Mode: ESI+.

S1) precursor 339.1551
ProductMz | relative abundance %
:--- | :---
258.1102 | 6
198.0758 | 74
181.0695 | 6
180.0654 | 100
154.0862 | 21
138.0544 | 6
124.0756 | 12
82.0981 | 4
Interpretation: Tentative composition C16H23N2O6+. This ion alone may not settle the call. Confidence 0.67. RT = 2.4 min.
Peaks:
  198.0758 C9H12NO4+ (loss of C7H11NO2)
  180.0654 C9H10NO3+ (loss of C7H13NO3)
  154.0862 C8H12NO2+ (loss of C8H11NO4)
  138.0544 C7H8NO2+
  124.0756 C7H10NO+

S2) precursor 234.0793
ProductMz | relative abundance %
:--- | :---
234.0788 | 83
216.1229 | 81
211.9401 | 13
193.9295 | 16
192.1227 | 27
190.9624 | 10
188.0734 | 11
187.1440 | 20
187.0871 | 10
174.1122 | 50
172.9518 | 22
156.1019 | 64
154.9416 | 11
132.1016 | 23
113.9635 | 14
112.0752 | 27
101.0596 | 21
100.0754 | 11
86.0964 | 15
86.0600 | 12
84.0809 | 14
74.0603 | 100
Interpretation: Tentative composition C9H16NO4S+. Confidence 0.51. RT = 0.6 min.
Peaks:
  234.0788 C9H16NO4S+ precursor
  188.0734 C8H14NO2S+ (loss of CH2O2)
  174.1122 C8H16NO3+ (loss of COS)
  156.1019 C8H14NO2+ (loss of CH2O2S)
  132.1016 C6H14NO2+ (loss of C3H2O2S)
  113.9635 C3NO2S+ (loss of C6H16O2)
  112.0752 C6H10NO+ (loss of C3H6O3S)
  101.0596 C5H9O2+ (loss of C4H7NO2S)
  100.0754 C5H10NO+ (loss of C4H6O3S)
  86.0964 C5H12N+ (loss of C4H4O4S)
  86.0600 C4H8NO+ (loss of C5H8O3S)
  84.0809 C5H10N+ (loss of C4H6O4S)
  74.0603 C3H8NO+ (loss of C6H8O3S)

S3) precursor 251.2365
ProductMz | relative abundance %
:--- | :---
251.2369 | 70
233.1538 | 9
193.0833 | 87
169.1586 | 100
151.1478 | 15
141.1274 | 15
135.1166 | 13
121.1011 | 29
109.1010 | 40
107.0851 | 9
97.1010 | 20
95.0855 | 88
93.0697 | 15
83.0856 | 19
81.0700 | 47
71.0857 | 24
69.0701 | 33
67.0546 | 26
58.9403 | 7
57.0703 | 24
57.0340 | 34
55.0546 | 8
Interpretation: C17H31O+; most likely C17H30O as [M+H]+. No structure assigned. Likely class: Organooxygen compounds. Confidence 0.83. RT = 6.8 min.
Peaks:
  251.2369 C17H31O+ precursor
  169.1586 C11H21O+ (loss of C6H10)
  151.1478 C11H19+ (loss of C6H12O)
  141.1274 C9H17O+ (loss of C8H14)
  135.1166 C10H15+ (loss of C7H16O)
  121.1011 C9H13+ (loss of C8H18O)
  109.1010 C8H13+ (loss of C9H18O)
  107.0851 C8H11+ (loss of C9H20O)
  97.1010 C7H13+ (loss of C10H18O)
  95.0855 C7H11+ (loss of C10H20O)
  93.0697 C7H9+ (loss of C10H22O)
  83.0856 C6H11+ (loss of C11H20O)
  81.0700 C6H9+ (loss of C11H22O)
  71.0857 C5H11+ (loss of C12H20O)
  69.0701 C5H9+ (loss of C12H22O)
  67.0546 C5H7+ (loss of C12H24O)
  57.0703 C4H9+ (loss of C13H22O)
  57.0340 C3H5O+ (loss of C14H26)
  55.0546 C4H7+ (loss of C13H24O)
Possible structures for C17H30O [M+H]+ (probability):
  CCCCCCCCC(=O)C=CC1CCCCC1 (in silico): 0.11
  something else: 0.89

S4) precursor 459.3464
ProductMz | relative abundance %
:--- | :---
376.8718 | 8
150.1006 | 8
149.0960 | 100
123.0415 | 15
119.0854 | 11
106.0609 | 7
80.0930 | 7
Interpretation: Tentative composition C29H47O4+. Confidence 0.74. RT = 5.9 min.
Peaks:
  149.0960 C10H13O+
  119.0854 C9H11+

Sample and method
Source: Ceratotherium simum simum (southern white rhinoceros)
Acquired on: Q Exactive
Preparation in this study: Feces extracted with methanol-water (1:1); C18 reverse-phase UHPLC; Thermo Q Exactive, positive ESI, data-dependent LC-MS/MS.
Material: feces
Latitude and longitude as deposited: 32.88 N, 117.23 W
Health: healthy
Method: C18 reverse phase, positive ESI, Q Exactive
Sex: female
Extract: methanol-water (1:1)
Setting: zoo
Data set: SD Zoo - Rhino fecal samples 2019
